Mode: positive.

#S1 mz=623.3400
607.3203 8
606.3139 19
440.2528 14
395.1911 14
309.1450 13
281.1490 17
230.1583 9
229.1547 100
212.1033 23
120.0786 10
Likely formula C29H46N6O9 ([M+H]+, ion C29H47N6O9+). Estimated probability 0.79. Elutes at 2.9 min.
Peak assignments: 120.0786: C8H10N+; 229.1547: C11H21N2O3+; 395.1911: C18H27N4O6+; 440.2528: C25H34N3O4+; 606.3139: C29H44N5O9+

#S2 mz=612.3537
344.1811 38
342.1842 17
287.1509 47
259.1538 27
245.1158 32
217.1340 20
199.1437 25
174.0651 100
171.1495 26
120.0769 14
Unknown. Elutes at 2.9 min.

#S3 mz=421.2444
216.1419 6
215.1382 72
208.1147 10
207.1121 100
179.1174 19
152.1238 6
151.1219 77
Likely formula C21H32N4O5 ([M+H]+, ion C21H33N4O5+). Class: Carboxylic acids and derivatives. Estimated probability 0.84. Elutes at 2.9 min.
Peak assignments: 151.1219: C9H15N2+; 179.1174: C10H15N2O+; 207.1121: C11H15N2O2+; 215.1382: C10H19N2O3+

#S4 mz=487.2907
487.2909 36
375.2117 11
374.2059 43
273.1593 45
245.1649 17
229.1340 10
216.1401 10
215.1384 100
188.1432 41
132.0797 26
Likely formula C26H38N4O5 ([M+H]+, ion C26H39N4O5+). Estimated probability 0.77. Elutes at 2.9 min.
Peak assignments: 132.0797: C9H10N+; 188.1432: C13H18N+; 215.1384: C10H19N2O3+; 229.1340: C14H17N2O+; 245.1649: C15H21N2O+; 273.1593: C16H21N2O2+; 487.2909: C26H39N4O5+ (precursor)

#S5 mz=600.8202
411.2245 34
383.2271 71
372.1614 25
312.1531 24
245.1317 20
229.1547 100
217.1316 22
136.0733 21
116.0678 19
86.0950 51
By mass alone: 86.0950 C5H12N+. Commonly read as 86.0950 (leucine or isoleucine immonium), though other structures fit. Elutes at 3.0 min.

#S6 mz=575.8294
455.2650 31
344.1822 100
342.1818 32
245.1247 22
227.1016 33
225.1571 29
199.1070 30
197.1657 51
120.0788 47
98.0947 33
By mass alone: 98.0947 C6H12N+. Elutes at 3.1 min.

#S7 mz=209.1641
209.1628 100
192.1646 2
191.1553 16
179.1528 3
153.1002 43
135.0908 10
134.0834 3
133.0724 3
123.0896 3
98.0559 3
Likely formula C12H20N2O ([M+H]+, ion C12H21N2O+). This scan alone may not settle the call. Estimated probability 0.89. Elutes at 3.1 min.
Possible structures for C12H20N2O [M+H]+ (probability): [4-[butyl(methyl)amino]-6-methyl-3-pyridinyl]methanol, CCCCN(C)c1cc(C)ncc1CO, p=0.09; Cc1cc(N(C)CC(C)C)c(CO)cn1, p=0.09; not listed, p=0.82
Peak assignments: 123.0896: C7H11N2+; 135.0908: C8H11N2+; 153.1002: C8H13N2O+; 179.1528: C11H19N2+; 209.1628: C12H21N2O+ (precursor)

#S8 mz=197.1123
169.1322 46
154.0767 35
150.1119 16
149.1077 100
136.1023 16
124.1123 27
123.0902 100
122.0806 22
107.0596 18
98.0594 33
Losses from the precursor: CH4S to 149.1077, C2H5NO2 to 122.0806. By mass alone: 124.1123 C8H14N+, 122.0806 C4H12NO3+. Elutes at 3.1 min.

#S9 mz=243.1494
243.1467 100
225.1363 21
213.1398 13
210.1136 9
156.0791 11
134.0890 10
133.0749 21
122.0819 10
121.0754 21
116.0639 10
Tentative composition C15H19N2O+. Estimated probability 0.87. Elutes at 3.1 min.
Possible structures for C15H18N2O [M+H]+ (probability): Cc1[nH]c(-c2ccccc2)c(N)c1C(=O)C(C)C, p=0.32; 1-phenyl-2-(3,5,6-trimethylpyrazin-2-yl)ethanol, Cc1nc(C)c(CC(O)c2ccccc2)nc1C, p=0.04; not listed, p=0.64
Peak assignments: 121.0754: C7H9N2+; 133.0749: C8H9N2+; 156.0791: C11H10N+; 225.1363: C15H17N2+; 243.1467: C15H19N2O+ (precursor)

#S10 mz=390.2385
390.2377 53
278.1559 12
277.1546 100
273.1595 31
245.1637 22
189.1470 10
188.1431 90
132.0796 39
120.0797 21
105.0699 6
Tentative composition C21H32N3O4+. Estimated probability 0.78. Elutes at 3.1 min.
Peak assignments: 105.0699: C8H9+; 120.0797: C8H10N+; 132.0796: C9H10N+; 188.1431: C13H18N+; 245.1637: C15H21N2O+; 273.1595: C16H21N2O2+; 390.2377: C21H32N3O4+ (precursor)

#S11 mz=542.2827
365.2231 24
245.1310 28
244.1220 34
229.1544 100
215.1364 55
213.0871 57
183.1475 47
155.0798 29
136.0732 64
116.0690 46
By mass alone: 116.0690 C5H10NO2+. Elutes at 3.1 min.

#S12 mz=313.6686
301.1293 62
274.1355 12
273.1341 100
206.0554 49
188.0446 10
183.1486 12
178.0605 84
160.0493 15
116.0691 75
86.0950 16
By mass alone: 86.0950 C5H12N+. Commonly read as 86.0950 (leucine or isoleucine immonium), though other structures fit. Elutes at 3.1 min.

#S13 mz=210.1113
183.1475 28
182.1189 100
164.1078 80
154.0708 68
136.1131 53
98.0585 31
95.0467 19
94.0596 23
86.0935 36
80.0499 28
Tentative composition C11H16NO3+. Elutes at 3.2 min.

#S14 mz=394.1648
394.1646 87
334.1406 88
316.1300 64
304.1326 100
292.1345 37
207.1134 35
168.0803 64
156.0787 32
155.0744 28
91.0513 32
Tentative composition C23H24NO5+. Estimated probability 0.68. Elutes at 3.2 min.
Peak assignments: 156.0787: C11H10N+; 168.0803: C12H10N+; 292.1345: C19H18NO2+; 304.1326: C20H18NO2+; 316.1300: C21H18NO2+; 334.1406: C21H20NO3+; 394.1646: C23H24NO5+ (precursor)

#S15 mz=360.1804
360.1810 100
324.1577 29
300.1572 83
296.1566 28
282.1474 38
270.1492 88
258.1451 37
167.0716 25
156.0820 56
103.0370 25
Tentative composition C20H26NO5+. Estimated probability 0.75. Elutes at 3.2 min.
Peak assignments: 103.0370: C4H7O3+; 270.1492: C17H20NO2+; 282.1474: C18H20NO2+; 300.1572: C18H22NO3+; 324.1577: C20H22NO3+; 360.1810: C20H26NO5+ (precursor)

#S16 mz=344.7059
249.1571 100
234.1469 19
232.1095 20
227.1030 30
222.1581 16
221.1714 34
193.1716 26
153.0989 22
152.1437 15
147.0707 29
No annotation. Elutes at 3.2 min.

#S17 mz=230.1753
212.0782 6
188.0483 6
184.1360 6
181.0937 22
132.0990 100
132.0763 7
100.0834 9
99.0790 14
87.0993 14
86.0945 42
The ion is C12H24NO3+. This scan alone may not settle the call. Some main peaks are unassigned, so the spectrum may be mixed. Elutes at 3.2 min.

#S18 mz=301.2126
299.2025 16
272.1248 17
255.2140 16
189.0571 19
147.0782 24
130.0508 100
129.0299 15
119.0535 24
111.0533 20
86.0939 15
The ion is C15H29N2O4+. This scan alone may not settle the call. Elutes at 3.3 min.

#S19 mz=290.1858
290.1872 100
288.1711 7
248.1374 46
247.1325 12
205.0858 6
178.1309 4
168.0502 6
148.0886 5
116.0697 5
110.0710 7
Tentative composition C16H24N3O2+. This scan alone may not settle the call. Estimated probability 0.72. Elutes at 3.3 min.
Peak assignments: 110.0710: C5H8N3+; 116.0697: C5H10NO2+; 248.1374: C13H18N3O2+; 290.1872: C16H24N3O2+ (precursor)

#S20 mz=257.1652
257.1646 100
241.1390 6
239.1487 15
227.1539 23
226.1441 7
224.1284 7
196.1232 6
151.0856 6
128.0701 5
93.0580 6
Tentative composition C16H21N2O+. Elutes at 3.3 min.

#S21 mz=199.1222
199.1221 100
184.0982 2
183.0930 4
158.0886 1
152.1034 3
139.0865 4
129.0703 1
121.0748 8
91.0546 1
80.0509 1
Tentative composition C13H15N2+. Elutes at 3.3 min.

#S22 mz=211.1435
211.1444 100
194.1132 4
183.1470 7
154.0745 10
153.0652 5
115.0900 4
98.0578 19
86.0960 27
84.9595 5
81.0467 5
Likely formula C11H18N2O2 ([M+H]+, ion C11H19N2O2+). Elutes at 3.3 min.

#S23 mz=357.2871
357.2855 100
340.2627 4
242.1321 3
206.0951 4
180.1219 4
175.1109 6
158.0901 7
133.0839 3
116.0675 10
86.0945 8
Tentative composition C18H37N4O3+. This scan alone may not settle the call. Elutes at 3.4 min.

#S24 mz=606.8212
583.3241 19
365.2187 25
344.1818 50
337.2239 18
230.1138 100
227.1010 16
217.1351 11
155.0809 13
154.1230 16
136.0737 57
Unassigned. Elutes at 3.4 min.

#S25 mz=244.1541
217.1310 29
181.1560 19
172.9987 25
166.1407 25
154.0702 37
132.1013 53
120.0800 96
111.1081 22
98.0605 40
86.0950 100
Tentative composition C12H22NO4+. Elutes at 3.4 min.

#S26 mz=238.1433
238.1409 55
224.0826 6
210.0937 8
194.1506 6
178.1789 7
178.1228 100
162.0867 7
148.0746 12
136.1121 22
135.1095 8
Likely formula C13H19NO3 ([M+H]+, ion C13H20NO3+). This scan alone may not settle the call. Estimated probability 0.79. Elutes at 3.5 min.
Peak assignments: 136.1121: C9H14N+; 148.0746: C9H10NO+; 178.1228: C11H16NO+; 238.1409: C13H20NO3+ (precursor)

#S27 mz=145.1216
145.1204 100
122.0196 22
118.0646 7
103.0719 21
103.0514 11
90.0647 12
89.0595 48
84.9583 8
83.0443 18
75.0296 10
Losses from the precursor: C4H8 to 89.0595. By mass alone: 89.0595 C4H9O2+. Commonly read as 89.0595 (polyethylene glycol unit), though other structures fit. Elutes at 3.5 min.

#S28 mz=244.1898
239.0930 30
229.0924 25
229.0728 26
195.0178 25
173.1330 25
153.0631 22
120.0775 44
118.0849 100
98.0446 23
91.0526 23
Tentative composition C13H26NO3+. Some main peaks are unassigned, so the spectrum may be mixed. Elutes at 3.5 min.

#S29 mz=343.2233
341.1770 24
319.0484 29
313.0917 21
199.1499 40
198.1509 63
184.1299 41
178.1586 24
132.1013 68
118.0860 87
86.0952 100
Tentative composition C17H31N2O5+. Elutes at 3.6 min.

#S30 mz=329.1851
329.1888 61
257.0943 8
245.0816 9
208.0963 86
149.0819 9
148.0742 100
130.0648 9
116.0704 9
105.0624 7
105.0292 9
By mass alone: 130.0648 C9H8N+, 116.0704 C5H10NO2+. Ranked ion formulas (unconfirmed): C19H25N2O3+ (66% of fragment height). Elutes at 3.6 min.

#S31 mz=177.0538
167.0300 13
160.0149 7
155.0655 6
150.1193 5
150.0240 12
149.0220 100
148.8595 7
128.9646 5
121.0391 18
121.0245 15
The ion is C10H9O3+. This scan alone may not settle the call. Estimated probability 0.98. Elutes at 3.6 min.
Possible structures for C10H10O4 [M+H-H2O]+ (probability): Monoethyl phthalate, CCOC(=O)c1ccccc1C(=O)O, p=0.32; not listed, p=0.68
Peak assignments: 149.0220: C8H5O3+

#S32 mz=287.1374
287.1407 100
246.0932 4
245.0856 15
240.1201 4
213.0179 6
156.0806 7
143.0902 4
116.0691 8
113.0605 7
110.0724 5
Tentative composition C16H19N2O3+. This scan alone may not settle the call. Elutes at 3.7 min.

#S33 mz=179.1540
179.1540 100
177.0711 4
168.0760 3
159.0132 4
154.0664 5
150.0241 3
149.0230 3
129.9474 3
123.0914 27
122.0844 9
Likely formula C11H18N2 ([M+H]+, ion C11H19N2+). Estimated probability 0.87. Elutes at 3.7 min.
Possible structures for C11H18N2 [M+H]+ (probability): Cc1cnc(C)c(CCC(C)C)n1, p=0.20; 3,5-dimethyl-2-(3-methylbutyl)pyrazine, Cc1cnc(CCC(C)C)c(C)n1, p=0.04; 5-Isopentyl-2,3-dimethylpyrazine, Cc1ncc(CCC(C)C)nc1C, p=0.03; not listed, p=0.73
Peak assignments: 123.0914: C7H11N2+; 179.1540: C11H19N2+ (precursor)

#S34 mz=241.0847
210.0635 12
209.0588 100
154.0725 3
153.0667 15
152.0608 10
Likely formula C15H12O3 ([M+H]+, ion C15H13O3+). This scan alone may not settle the call. Estimated probability 0.92. Elutes at 3.7 min.
Possible structures for C15H12O3 [M+H]+ (probability): Methyl 2-benzoylbenzoate, COC(=O)c1ccccc1C(=O)c1ccccc1, p=0.35; not listed, p=0.65
Peak assignments: 209.0588: C14H9O2+

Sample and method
Species: Escherichia coli
MS platform: maXis 4G
Material: culture supernatant
Medium: tryptic soy broth
Extract: solid-phase extraction, methanol eluate
Project: AMG Bloom Attack
Accession: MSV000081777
